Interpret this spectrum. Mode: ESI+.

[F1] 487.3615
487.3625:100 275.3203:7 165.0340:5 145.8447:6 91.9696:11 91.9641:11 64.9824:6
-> Tentative composition C25H52NaO7+. Another ion of the same compound would help confirm this. Retention 5.7 min.

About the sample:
Instrument: Orbitrap
Run type: pooled QC
Keywords: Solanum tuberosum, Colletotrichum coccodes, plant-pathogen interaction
